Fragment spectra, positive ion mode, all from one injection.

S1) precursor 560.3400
70.066: 79% (C4H8N+); 72.081: 30% (C4H10N+); 74.060: 12% (C3H8NO+); 84.045: 21% (C4H6NO+); 84.081: 100% (C5H10N+); 86.097: 91% (C5H12N+); 101.071: 23% (C4H9N2O+); 110.072: 10% (C5H8N3+); 115.087: 8% (C5H11N2O+); 116.071: 8% (C5H10NO2+); 129.102: 91% (C6H13N2O+); 130.087: 38% (C6H12NO2+); 145.097: 22% (C6H13N2O2+); 147.113: 44% (C6H15N2O2+); 158.093: 11% (C6H12N3O2+); 173.092: 10% (C7H13N2O3+); 175.119: 26% (C6H15N4O2+); 181.061: 12% (C8H9N2O3+); 187.145: 8% (C9H19N2O2+); 196.145: 32% (C10H18N3O+); 197.129: 30% (C10H17N2O2+); 201.124: 13% (C9H17N2O3+); 214.156: 26% (C10H20N3O2+); 239.151: 9% (C11H19N4O2+); 242.149: 11% (C9H18N6O2+•); 248.162: 10%; 543.312: 8%; 560.345: 47% (precursor)
-> Ion C24H46N7O8+, likely [M+H]+ of C24H45N7O8; structure open. tR 0.4 min.

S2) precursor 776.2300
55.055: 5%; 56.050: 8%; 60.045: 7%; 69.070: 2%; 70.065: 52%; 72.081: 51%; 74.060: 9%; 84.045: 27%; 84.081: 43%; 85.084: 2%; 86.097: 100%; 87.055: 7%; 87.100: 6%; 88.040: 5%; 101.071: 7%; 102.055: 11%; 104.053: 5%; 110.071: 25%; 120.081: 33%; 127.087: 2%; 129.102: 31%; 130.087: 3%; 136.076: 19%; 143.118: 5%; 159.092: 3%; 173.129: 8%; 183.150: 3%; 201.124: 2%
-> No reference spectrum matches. No confident formula. By mass alone: 173.129 C8H17N2O2+, 143.118 C7H15N2O+, 136.076 C8H10NO+, 129.102 C6H13N2O+, 120.081 C8H10N+, 110.071 C5H8N3+, 102.055 C4H8NO2+, 101.071 C4H9N2O+, 88.040 C3H6NO2+, 87.055 C3H7N2O+, 86.097 C5H12N+, 84.081 C5H10N+, 84.045 C4H6NO+, 74.060 C3H8NO+, 72.081 C4H10N+, 70.065 C4H8N+, 60.045 C2H6NO+, 56.050 C3H6N+, 55.055 C4H7+. tR 4.0 min.

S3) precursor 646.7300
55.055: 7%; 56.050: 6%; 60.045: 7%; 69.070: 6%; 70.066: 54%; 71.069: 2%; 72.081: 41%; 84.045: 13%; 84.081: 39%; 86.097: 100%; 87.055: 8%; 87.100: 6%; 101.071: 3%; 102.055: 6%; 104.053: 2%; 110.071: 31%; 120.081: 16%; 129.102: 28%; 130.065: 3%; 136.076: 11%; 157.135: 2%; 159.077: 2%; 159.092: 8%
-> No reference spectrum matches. No confident formula. By mass alone: 159.092 C10H11N2+, 136.076 C8H10NO+, 129.102 C6H13N2O+, 120.081 C8H10N+, 110.071 C5H8N3+, 102.055 C4H8NO2+, 87.055 C3H7N2O+, 86.097 C5H12N+, 84.081 C5H10N+, 84.045 C4H6NO+, 72.081 C4H10N+, 70.066 C4H8N+, 69.070 C5H9+, 60.045 C2H6NO+, 56.050 C3H6N+, 55.055 C4H7+. tR 4.2 min.

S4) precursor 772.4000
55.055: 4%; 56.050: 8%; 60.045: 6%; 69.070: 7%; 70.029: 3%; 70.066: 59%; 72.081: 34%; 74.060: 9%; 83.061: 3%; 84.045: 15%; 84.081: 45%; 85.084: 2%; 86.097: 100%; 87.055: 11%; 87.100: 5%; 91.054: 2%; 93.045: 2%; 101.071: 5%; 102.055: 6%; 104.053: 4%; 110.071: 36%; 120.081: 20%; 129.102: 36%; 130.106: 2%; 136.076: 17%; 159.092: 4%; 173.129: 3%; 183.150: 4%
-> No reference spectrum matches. No confident formula. By mass alone: 136.076 C8H10NO+, 129.102 C6H13N2O+, 120.081 C8H10N+, 110.071 C5H8N3+, 102.055 C4H8NO2+, 101.071 C4H9N2O+, 87.055 C3H7N2O+, 86.097 C5H12N+, 84.081 C5H10N+, 84.045 C4H6NO+, 74.060 C3H8NO+, 72.081 C4H10N+, 70.066 C4H8N+, 69.070 C5H9+, 60.045 C2H6NO+, 56.050 C3H6N+. tR 4.2 min.

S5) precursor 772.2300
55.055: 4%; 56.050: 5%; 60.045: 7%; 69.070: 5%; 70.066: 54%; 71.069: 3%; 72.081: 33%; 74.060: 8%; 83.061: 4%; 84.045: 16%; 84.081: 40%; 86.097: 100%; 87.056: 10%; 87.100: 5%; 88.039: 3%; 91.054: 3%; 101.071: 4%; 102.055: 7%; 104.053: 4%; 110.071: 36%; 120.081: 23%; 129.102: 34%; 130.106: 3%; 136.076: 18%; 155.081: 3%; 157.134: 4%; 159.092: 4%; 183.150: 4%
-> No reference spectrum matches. No confident formula. By mass alone: 136.076 C8H10NO+, 129.102 C6H13N2O+, 120.081 C8H10N+, 110.071 C5H8N3+, 102.055 C4H8NO2+, 87.056 C3H7N2O+, 86.097 C5H12N+, 84.081 C5H10N+, 84.045 C4H6NO+, 74.060 C3H8NO+, 72.081 C4H10N+, 70.066 C4H8N+, 60.045 C2H6NO+. tR 4.2 min.

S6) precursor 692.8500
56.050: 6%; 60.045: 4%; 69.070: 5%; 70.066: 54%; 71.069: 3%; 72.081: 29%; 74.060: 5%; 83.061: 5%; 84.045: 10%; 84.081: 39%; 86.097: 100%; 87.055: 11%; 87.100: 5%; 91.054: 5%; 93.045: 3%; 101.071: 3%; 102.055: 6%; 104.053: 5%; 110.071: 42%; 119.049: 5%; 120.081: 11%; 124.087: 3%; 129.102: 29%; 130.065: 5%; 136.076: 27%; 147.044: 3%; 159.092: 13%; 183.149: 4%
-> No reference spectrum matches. No confident formula. By mass alone: 159.092 C10H11N2+, 136.076 C8H10NO+, 130.065 C9H8N+, 129.102 C6H13N2O+, 120.081 C8H10N+, 110.071 C5H8N3+, 102.055 C4H8NO2+, 91.054 C7H7+, 87.055 C3H7N2O+, 86.097 C5H12N+, 84.081 C5H10N+, 84.045 C4H6NO+, 74.060 C3H8NO+, 72.081 C4H10N+, 70.066 C4H8N+, 69.070 C5H9+, 56.050 C3H6N+. tR 4.2 min.

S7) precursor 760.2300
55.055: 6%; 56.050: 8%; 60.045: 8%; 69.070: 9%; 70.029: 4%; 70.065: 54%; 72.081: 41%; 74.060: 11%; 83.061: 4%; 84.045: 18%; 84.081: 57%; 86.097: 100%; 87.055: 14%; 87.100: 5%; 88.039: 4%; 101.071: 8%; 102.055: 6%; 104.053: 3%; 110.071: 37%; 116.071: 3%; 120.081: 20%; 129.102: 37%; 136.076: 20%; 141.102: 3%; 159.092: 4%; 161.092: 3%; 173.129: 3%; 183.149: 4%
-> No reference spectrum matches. No confident formula. By mass alone: 136.076 C8H10NO+, 129.102 C6H13N2O+, 120.081 C8H10N+, 110.071 C5H8N3+, 102.055 C4H8NO2+, 101.071 C4H9N2O+, 87.055 C3H7N2O+, 86.097 C5H12N+, 84.081 C5H10N+, 84.045 C4H6NO+, 74.060 C3H8NO+, 72.081 C4H10N+, 70.065 C4H8N+, 69.070 C5H9+, 60.045 C2H6NO+, 56.050 C3H6N+, 55.055 C4H7+. tR 4.2 min.

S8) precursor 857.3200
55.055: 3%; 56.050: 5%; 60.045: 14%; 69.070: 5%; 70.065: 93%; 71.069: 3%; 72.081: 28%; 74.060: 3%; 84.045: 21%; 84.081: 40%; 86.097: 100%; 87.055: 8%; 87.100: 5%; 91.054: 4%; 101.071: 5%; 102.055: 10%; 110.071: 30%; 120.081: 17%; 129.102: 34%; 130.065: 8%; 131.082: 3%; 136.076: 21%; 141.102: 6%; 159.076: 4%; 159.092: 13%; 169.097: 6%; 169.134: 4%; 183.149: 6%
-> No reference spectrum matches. No confident formula. By mass alone: 169.097 C8H13N2O2+, 159.092 C10H11N2+, 141.102 C7H13N2O+, 136.076 C8H10NO+, 130.065 C9H8N+, 129.102 C6H13N2O+, 120.081 C8H10N+, 110.071 C5H8N3+, 102.055 C4H8NO2+, 87.055 C3H7N2O+, 86.097 C5H12N+, 84.081 C5H10N+, 84.045 C4H6NO+, 72.081 C4H10N+, 70.065 C4H8N+, 69.070 C5H9+, 60.045 C2H6NO+. tR 4.5 min.

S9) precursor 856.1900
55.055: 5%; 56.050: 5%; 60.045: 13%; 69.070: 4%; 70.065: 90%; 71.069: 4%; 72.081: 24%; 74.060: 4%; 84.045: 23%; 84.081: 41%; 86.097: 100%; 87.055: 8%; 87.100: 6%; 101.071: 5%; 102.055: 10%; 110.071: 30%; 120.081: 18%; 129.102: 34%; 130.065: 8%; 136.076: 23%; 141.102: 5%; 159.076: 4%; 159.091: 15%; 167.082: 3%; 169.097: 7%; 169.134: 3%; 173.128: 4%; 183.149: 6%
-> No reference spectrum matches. No confident formula. By mass alone: 169.097 C8H13N2O2+, 159.091 C10H11N2+, 141.102 C7H13N2O+, 136.076 C8H10NO+, 130.065 C9H8N+, 129.102 C6H13N2O+, 120.081 C8H10N+, 110.071 C5H8N3+, 102.055 C4H8NO2+, 87.055 C3H7N2O+, 86.097 C5H12N+, 84.081 C5H10N+, 84.045 C4H6NO+, 72.081 C4H10N+, 70.065 C4H8N+, 60.045 C2H6NO+. tR 4.5 min.

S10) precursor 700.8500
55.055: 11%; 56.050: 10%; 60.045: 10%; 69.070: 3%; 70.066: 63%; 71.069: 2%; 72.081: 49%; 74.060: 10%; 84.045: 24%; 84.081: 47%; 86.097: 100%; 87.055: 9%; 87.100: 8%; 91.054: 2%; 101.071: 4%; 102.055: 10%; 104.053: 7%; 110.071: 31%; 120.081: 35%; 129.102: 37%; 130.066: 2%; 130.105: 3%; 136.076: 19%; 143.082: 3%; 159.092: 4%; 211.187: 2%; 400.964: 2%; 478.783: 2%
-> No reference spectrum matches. No confident formula. By mass alone: 129.102 C6H13N2O+, 120.081 C8H10N+, 110.071 C5H8N3+, 102.055 C4H8NO2+, 87.055 C3H7N2O+, 86.097 C5H12N+, 84.081 C5H10N+, 84.045 C4H6NO+, 74.060 C3H8NO+, 72.081 C4H10N+, 70.066 C4H8N+, 60.045 C2H6NO+, 56.050 C3H6N+, 55.055 C4H7+. tR 4.5 min.

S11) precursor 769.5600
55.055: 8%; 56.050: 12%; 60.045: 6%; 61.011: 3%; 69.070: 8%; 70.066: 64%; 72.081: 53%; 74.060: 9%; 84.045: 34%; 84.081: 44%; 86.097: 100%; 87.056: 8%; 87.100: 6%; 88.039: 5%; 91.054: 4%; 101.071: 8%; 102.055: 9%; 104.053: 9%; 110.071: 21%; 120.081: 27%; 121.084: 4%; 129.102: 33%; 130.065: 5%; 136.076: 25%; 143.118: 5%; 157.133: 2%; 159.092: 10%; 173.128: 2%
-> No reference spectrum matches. No confident formula. By mass alone: 159.092 C10H11N2+, 136.076 C8H10NO+, 129.102 C6H13N2O+, 120.081 C8H10N+, 110.071 C5H8N3+, 102.055 C4H8NO2+, 101.071 C4H9N2O+, 87.056 C3H7N2O+, 86.097 C5H12N+, 84.081 C5H10N+, 84.045 C4H6NO+, 74.060 C3H8NO+, 72.081 C4H10N+, 70.066 C4H8N+, 69.070 C5H9+, 60.045 C2H6NO+, 56.050 C3H6N+, 55.055 C4H7+. tR 4.6 min.

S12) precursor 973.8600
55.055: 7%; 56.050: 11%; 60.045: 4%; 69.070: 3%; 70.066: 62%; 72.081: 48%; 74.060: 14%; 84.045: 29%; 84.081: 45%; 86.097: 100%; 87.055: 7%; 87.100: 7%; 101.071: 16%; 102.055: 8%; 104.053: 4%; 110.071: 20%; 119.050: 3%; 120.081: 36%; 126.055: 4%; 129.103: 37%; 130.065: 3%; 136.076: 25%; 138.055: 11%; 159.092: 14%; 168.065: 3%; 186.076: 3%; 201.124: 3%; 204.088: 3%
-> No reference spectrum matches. No confident formula. By mass alone: 159.092 C10H11N2+, 138.055 C7H8NO2+, 136.076 C8H10NO+, 129.103 C6H13N2O+, 120.081 C8H10N+, 110.071 C5H8N3+, 102.055 C4H8NO2+, 101.071 C4H9N2O+, 87.055 C3H7N2O+, 86.097 C5H12N+, 84.081 C5H10N+, 84.045 C4H6NO+, 74.060 C3H8NO+, 72.081 C4H10N+, 70.066 C4H8N+, 56.050 C3H6N+, 55.055 C4H7+. tR 4.9 min.

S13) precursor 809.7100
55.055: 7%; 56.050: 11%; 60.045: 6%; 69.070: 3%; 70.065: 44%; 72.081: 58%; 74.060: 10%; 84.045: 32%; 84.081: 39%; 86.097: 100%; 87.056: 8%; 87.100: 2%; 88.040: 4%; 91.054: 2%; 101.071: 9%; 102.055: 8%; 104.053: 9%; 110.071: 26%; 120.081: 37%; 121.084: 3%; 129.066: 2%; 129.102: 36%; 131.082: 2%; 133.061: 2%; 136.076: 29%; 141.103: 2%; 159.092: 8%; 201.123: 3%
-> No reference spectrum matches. No confident formula. By mass alone: 159.092 C10H11N2+, 136.076 C8H10NO+, 129.102 C6H13N2O+, 120.081 C8H10N+, 110.071 C5H8N3+, 102.055 C4H8NO2+, 101.071 C4H9N2O+, 87.056 C3H7N2O+, 86.097 C5H12N+, 84.081 C5H10N+, 84.045 C4H6NO+, 74.060 C3H8NO+, 72.081 C4H10N+, 70.065 C4H8N+, 60.045 C2H6NO+, 56.050 C3H6N+, 55.055 C4H7+. tR 4.9 min.

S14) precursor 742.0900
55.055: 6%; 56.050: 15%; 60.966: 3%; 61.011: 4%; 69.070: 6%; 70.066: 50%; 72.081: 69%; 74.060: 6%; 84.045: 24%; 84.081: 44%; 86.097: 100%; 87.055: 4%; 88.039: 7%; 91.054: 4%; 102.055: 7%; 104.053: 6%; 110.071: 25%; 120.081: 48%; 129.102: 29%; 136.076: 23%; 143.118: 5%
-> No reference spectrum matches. No confident formula. By mass alone: 136.076 C8H10NO+, 129.102 C6H13N2O+, 120.081 C8H10N+, 110.071 C5H8N3+, 102.055 C4H8NO2+, 88.039 C3H6NO2+, 86.097 C5H12N+, 84.081 C5H10N+, 84.045 C4H6NO+, 74.060 C3H8NO+, 72.081 C4H10N+, 70.066 C4H8N+, 69.070 C5H9+, 56.050 C3H6N+, 55.055 C4H7+. tR 5.3 min.

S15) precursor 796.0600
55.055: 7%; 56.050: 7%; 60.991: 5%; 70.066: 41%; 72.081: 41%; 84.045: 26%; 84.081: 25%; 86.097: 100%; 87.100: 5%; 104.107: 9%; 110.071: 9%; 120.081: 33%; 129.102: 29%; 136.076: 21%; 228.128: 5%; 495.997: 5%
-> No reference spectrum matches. No confident formula. By mass alone: 136.076 C8H10NO+, 129.102 C6H13N2O+, 120.081 C8H10N+, 110.071 C5H8N3+, 104.107 C5H14NO+, 86.097 C5H12N+, 84.081 C5H10N+, 84.045 C4H6NO+, 72.081 C4H10N+, 70.066 C4H8N+, 56.050 C3H6N+, 55.055 C4H7+. tR 5.9 min.

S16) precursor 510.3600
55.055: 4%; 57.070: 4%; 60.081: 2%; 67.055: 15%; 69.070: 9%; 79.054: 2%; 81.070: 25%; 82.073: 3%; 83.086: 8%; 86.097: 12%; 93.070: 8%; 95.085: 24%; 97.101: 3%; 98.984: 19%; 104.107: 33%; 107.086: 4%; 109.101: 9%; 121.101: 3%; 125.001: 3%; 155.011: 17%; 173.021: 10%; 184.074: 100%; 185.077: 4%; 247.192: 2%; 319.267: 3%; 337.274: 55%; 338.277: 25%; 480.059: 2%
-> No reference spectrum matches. No confident formula. By mass alone: 109.101 C8H13+, 104.107 C5H14NO+, 95.085 C7H11+, 93.070 C7H9+, 86.097 C5H12N+, 83.086 C6H11+, 81.070 C6H9+, 69.070 C5H9+, 67.055 C5H7+. tR 6.3 min.

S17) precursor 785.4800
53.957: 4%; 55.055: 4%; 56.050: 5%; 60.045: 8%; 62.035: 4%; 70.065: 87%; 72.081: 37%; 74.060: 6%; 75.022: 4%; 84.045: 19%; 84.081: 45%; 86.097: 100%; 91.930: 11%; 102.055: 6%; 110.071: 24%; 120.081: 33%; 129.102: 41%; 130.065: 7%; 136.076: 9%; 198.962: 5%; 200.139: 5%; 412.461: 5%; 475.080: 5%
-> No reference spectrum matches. No confident formula. By mass alone: 136.076 C8H10NO+, 130.065 C9H8N+, 129.102 C6H13N2O+, 120.081 C8H10N+, 110.071 C5H8N3+, 102.055 C4H8NO2+, 86.097 C5H12N+, 84.081 C5H10N+, 84.045 C4H6NO+, 74.060 C3H8NO+, 72.081 C4H10N+, 70.065 C4H8N+, 60.045 C2H6NO+. tR 12.0 min.

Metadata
Organism: Mus musculus
MS platform: Q Exactive
Preparation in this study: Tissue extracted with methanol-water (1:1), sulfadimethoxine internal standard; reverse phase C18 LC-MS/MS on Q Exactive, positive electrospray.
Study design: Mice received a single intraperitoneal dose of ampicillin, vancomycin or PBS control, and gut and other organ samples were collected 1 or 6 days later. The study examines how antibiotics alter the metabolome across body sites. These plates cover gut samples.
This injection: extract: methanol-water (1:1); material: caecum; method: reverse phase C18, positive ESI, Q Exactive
Data set: ABX 3D Mouse Plates 1-16
MassIVE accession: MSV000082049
